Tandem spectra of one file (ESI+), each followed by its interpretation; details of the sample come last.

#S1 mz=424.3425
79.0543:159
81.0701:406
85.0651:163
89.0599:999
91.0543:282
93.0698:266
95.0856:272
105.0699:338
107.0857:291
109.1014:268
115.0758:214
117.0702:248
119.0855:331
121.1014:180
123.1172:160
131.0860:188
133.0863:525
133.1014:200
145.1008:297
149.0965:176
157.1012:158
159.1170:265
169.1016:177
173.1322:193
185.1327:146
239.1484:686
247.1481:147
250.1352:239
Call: Best ion formula, uncertain: C25H46NO4+. A better scan would help confirm this. (p = 0.78). tR 10.8 min.
Peak formulas, by exact mass: 79.0543: C6H7+; 81.0701: C6H9+; 85.0651: C5H9O+; 91.0543: C7H7+; 93.0698: C7H9+; 95.0856: C7H11+; 105.0699: C8H9+; 107.0857: C8H11+; 109.1014: C8H13+; 115.0758: C6H11O2+; 117.0702: C9H9+; 119.0855: C9H11+; 121.1014: C9H13+; 123.1172: C9H15+; 131.0860: C10H11+; 133.1014: C10H13+; 145.1008: C11H13+; 149.0965: C10H13O+; 157.1012: C12H13+; 159.1170: C12H15+; 169.1016: C13H13+; 173.1322: C13H17+; 185.1327: C14H17+
Candidates for C25H42O4 [M+NH4]+, with the chance of each: Methyl Deoxycholate, COC(=O)CCC(C)C1CCC2C3CCC4CC(O)CCC4(C)C3CC(O)C12C 0.09; COC(=O)CCC(C)C1CCC2C3C(O)CC4CC(O)CCC4(C)C3CCC12C 0.04; not listed 0.87

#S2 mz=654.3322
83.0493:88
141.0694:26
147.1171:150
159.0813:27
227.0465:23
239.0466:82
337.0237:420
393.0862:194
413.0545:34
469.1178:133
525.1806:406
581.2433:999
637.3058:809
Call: Tentatively CC(C)(C)c1ccc(OP2(=O)OCC3(CO2)COP(=O)(Oc2ccc(C(C)(C)C)cc2C(C)(C)C)OC3)c(C(C)(C)C)c1 (C33H50O8P2, [M+NH4]+). (p = 0.66). tR 10.9 min.
Peak formulas, by exact mass: 83.0493: C5H7O+; 147.1171: C11H15+; 239.0466: C11H12O4P+; 337.0237: C11H15O8P2+; 393.0862: C15H23O8P2+; 469.1178: C21H27O8P2+; 525.1806: C25H35O8P2+; 581.2433: C29H43O8P2+; 637.3058: C33H51O8P2+
Candidates for C33H50O8P2 [M+NH4]+, with the chance of each: CC(C)(C)c1ccc(OP2(=O)OCC3(CO2)COP(=O)(Oc2ccc(C(C)(C)C)cc2C(C)(C)C)OC3)c(C(C)(C)C)c1 0.66; not listed 0.34

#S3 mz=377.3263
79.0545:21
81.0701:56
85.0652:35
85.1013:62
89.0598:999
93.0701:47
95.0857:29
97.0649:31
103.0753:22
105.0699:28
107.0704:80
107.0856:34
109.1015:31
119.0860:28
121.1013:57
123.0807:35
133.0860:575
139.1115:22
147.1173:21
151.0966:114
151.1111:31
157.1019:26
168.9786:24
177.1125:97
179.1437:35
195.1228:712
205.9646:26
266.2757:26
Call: [M+H]+ of C21H44O5; a weak lead is 2-[2-[2-(2-tridecoxyethoxy)ethoxy]ethoxy]ethanol, CCCCCCCCCCCCCOCCOCCOCCOCCO or something close to it. Class: Organooxygen compounds. (p = 0.61). tR 10.9 min.
Peak formulas, by exact mass: 81.0701: C6H9+; 85.1013: C6H13+; 93.0701: C7H9+; 107.0704: C4H11O3+; 121.1013: C9H13+; 151.0966: C6H15O4+; 195.1228: C8H19O5+
Candidates for C21H44O5 [M+H]+, with the chance of each: 2-[2-[2-(2-tridecoxyethoxy)ethoxy]ethoxy]ethanol, CCCCCCCCCCCCCOCCOCCOCCOCCO 0.61; not listed 0.39

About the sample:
Source given for the study: Ocean Environmental Samples
MS platform: Q Exactive
Method: Q Exactive
Project: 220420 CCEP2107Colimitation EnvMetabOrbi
Keywords: Ocean
